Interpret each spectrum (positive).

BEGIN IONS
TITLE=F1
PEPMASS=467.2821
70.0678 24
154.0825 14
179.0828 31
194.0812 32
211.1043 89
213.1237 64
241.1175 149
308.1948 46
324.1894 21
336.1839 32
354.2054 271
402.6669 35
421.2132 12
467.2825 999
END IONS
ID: Tentative composition C21H40N4NaO6+. Estimated probability 0.51. RT 811 s.
Annotated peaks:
154.0825 C3H12N3O4+
194.0812 C10H12NO3+
213.1237 C10H17N2O3+
308.1948 C14H27N3NaO3+
324.1894 C14H27N3NaO4+
467.2825 precursor

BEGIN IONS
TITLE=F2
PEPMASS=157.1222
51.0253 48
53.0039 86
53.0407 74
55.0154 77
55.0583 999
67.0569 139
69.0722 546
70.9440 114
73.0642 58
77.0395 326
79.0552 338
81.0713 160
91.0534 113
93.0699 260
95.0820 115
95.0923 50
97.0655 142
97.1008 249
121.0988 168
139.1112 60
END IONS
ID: Ion C9H17O2+, likely [M+H]+ of C9H16O2; structure open. Some main peaks are unassigned, so the spectrum may be mixed. RT 813 s.

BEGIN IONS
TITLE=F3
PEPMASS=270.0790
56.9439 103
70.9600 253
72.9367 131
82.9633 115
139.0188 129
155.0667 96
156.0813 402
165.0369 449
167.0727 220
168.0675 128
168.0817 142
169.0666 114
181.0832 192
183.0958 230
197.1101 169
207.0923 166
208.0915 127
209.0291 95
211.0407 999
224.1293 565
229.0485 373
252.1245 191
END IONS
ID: Small ions: 156.0813 C11H10N+. RT 813 s.

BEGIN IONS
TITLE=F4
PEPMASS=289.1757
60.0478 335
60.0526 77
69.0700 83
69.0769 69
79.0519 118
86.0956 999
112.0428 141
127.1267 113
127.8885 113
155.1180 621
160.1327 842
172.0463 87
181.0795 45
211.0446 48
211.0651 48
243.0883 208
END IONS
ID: Mass differences fit C5H7NO3 to 160.1327. Small ions: 86.0956 C5H12N+, 69.0700 C5H9+. Often a marker: 86.0956 (leucine or isoleucine immonium); isomers are possible. Tentative formulas, best first: C13H25N2O5+ (43% of fragment height). RT 814 s.

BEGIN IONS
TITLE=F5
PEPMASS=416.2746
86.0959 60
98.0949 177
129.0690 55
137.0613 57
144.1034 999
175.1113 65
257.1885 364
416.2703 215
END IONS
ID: The ion is C20H38N3O6+. This scan alone may not settle the call. RT 815 s.

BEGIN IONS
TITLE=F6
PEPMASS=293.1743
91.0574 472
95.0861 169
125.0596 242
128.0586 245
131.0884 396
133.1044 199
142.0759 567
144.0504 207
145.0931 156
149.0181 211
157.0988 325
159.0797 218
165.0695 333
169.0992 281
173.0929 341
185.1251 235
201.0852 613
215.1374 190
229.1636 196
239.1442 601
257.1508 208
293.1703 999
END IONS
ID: Mass differences fit 3 H2O to 239.1442. Small ions: 95.0861 C7H11+. RT 816 s.

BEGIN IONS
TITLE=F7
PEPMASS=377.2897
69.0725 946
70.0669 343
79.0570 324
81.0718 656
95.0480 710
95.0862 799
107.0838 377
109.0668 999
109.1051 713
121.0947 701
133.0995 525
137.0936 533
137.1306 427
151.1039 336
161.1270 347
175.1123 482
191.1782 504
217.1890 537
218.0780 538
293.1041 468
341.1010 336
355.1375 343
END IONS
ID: Small ions: 95.0862 C7H11+. RT 817 s.

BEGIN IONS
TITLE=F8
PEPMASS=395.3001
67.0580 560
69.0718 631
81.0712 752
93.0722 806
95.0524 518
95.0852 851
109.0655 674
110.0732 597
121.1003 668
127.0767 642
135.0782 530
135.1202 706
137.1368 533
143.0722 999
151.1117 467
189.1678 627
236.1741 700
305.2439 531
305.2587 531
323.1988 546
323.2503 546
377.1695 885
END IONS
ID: Small ions: 109.0655 C7H9O+, 95.0852 C7H11+. RT 817 s.

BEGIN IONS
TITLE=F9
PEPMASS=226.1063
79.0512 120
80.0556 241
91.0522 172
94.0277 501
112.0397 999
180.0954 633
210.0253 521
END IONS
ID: Tentative composition C11H16NO4+. Some main peaks are unassigned, so the spectrum may be mixed. RT 818 s.

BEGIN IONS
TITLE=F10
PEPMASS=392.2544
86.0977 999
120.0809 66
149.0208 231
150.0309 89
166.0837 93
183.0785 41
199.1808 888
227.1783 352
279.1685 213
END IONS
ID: The ion is C21H34N3O4+. RT 818 s.

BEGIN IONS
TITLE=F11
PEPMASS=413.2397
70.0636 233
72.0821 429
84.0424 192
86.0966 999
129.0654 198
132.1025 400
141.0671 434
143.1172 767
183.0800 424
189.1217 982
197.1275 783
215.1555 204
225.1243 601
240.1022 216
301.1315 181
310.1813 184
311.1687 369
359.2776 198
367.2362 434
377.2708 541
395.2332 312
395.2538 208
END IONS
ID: Tentative composition C19H33N4O6+. Estimated probability 0.58. RT 818 s.
Annotated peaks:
86.0966 C5H12N+
129.0654 C5H9N2O2+
132.1025 C6H14NO2+
141.0671 C6H9N2O2+
143.1172 C7H15N2O+
183.0800 C13H11O+
197.1275 C10H17N2O2+
215.1555 C14H19N2+
225.1243 C11H17N2O3+
301.1315 C17H19NO4+•
310.1813 C18H22N4O+•
367.2362 C18H31N4O4+ loss of CH2O2

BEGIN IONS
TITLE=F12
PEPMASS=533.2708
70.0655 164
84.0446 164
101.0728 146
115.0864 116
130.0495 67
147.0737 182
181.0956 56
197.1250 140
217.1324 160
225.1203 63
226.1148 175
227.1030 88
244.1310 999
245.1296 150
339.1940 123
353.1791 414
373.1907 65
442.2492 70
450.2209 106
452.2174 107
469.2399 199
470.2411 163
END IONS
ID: Small ions: 130.0495 C5H8NO3+, 115.0864 C5H11N2O+, 84.0446 C4H6NO+, 70.0655 C4H8N+. Often a marker: 84.0446 (glutamate or glutamine fragment), 70.0655 (proline immonium); isomers are possible. RT 818 s.

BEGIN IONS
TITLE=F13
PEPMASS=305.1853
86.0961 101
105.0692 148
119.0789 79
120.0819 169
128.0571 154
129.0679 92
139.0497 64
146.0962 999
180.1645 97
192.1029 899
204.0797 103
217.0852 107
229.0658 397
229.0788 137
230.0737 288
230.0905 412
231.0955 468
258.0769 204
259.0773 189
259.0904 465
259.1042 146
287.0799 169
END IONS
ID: Tentative composition C17H25N2O3+. This ion alone may not settle the call. Some main peaks are unassigned, so the spectrum may be mixed. RT 820 s.

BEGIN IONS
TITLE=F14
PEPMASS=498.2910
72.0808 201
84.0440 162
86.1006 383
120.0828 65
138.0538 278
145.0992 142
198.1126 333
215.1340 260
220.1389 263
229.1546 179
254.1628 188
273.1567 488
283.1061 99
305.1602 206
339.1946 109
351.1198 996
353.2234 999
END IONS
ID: Small ions: 84.0440 C4H6NO+, 72.0808 C4H10N+. Often a marker: 84.0440 (glutamate or glutamine fragment); isomers are possible. RT 820 s.

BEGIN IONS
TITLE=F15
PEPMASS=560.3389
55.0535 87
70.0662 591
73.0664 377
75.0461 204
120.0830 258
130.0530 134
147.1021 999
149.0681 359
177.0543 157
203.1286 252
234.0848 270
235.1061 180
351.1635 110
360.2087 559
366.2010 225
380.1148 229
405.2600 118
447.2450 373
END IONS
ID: Small ions: 70.0662 C4H8N+, 55.0535 C4H7+. Often a marker: 70.0662 (proline immonium); isomers are possible. RT 821 s.

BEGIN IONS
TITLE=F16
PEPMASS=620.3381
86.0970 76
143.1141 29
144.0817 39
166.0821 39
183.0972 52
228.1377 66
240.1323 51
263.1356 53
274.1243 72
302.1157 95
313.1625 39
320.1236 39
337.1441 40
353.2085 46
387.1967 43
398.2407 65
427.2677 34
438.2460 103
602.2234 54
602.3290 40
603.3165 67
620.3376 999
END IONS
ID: Mass differences fit NH3 to 603.3165, H2O to 602.3290. Small ions: 144.0817 C10H10N+, 86.0970 C5H12N+. Often a marker: 86.0970 (leucine or isoleucine immonium); isomers are possible. RT 821 s.

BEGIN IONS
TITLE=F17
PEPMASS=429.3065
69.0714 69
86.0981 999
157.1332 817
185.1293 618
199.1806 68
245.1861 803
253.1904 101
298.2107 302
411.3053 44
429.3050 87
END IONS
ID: Ion C21H41N4O5+, likely [M+H]+ of C21H40N4O5; structure open. Class: Polypeptides. Estimated probability 0.98. RT 822 s.
Annotated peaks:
157.1332 C8H17N2O+
185.1293 C9H17N2O2+
199.1806 C11H23N2O+
245.1861 C12H25N2O3+
253.1904 C14H25N2O2+
429.3050 precursor
Candidates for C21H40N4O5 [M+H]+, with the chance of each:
0.09 CC(C)CC(NC(=O)C(CC(C)C)NC(=O)C(CC(C)C)NC(=O)C(C)N)C(=O)O (in silico)
0.03 CCC(C)C(NC(=O)C(CC(C)C)NC(=O)C(CC(C)C)NC(=O)C(C)N)C(=O)O (in silico)
0.88 not listed

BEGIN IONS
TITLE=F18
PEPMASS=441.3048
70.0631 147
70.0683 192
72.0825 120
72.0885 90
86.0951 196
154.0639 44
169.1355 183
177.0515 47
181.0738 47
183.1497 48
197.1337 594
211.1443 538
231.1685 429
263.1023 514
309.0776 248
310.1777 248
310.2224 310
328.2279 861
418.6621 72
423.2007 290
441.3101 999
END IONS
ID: Ion C22H41N4O5+, likely [M+H]+ of C22H40N4O5; structure open. Estimated probability 0.78. RT 822 s.
Annotated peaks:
177.0515 C5H9N2O5+
183.1497 C10H19N2O+
197.1337 C15H17+
211.1443 C11H19N2O2+
310.1777 C15H24N3O4+
328.2279 C21H30NO2+
441.3101 precursor

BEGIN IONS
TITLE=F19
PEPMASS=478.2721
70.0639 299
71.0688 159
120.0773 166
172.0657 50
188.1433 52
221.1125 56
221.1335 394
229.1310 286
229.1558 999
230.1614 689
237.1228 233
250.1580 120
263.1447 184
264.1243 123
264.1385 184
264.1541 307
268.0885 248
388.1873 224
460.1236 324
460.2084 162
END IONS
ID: Ion C24H37N4O6+, likely [M+H]+ of C24H36N4O6; structure open. What was isolated is the M+1 isotope of that ion. Estimated probability 0.92. RT 822 s.

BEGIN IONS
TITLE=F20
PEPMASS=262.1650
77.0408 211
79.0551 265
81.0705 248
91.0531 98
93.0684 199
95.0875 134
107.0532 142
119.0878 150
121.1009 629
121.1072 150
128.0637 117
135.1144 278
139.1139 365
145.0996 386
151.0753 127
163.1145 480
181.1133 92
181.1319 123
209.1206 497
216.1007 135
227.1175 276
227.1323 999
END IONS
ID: Tentative composition C12H24NO5+. This ion alone may not settle the call. Some main peaks are unassigned, so the spectrum may be mixed. RT 823 s.

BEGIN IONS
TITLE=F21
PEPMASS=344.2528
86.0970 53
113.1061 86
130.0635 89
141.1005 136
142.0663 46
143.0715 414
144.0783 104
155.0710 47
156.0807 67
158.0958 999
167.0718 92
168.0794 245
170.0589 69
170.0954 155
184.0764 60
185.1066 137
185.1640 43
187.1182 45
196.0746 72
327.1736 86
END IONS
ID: Tentative composition C17H34N3O4+. This scan alone may not settle the call. Estimated probability 0.74. RT 823 s.
Annotated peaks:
86.0970 C5H12N+
142.0663 C10H8N+
143.0715 C7H11O3+
155.0710 C8H11O3+
156.0807 C11H10N+
158.0958 C11H12N+
168.0794 C9H12O3+•
184.0764 C12H10NO+
185.1066 C12H13N2+
185.1640 C10H21N2O+

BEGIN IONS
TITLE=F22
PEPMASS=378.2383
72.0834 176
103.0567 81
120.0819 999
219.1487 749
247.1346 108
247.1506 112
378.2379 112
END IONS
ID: Tentatively Phe-Leu-Val, CC(C)CC(NC(=O)C(N)Cc1ccccc1)C(=O)NC(C(=O)O)C(C)C or a related isomer (C20H31N3O4, [M+H]+). Estimated probability 0.52. RT 823 s.
Annotated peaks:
120.0819 C8H10N+
219.1487 C13H19N2O+
247.1346 C15H19O3+
378.2379 precursor

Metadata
Source given for the study: vinegar
Acquired on: Agilent 5977B,  TripleTOF5600
Material: commercial vinegar
Data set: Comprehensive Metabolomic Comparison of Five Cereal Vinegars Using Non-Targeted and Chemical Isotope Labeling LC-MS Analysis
Keywords: GC-MS, LC-MS
MassIVE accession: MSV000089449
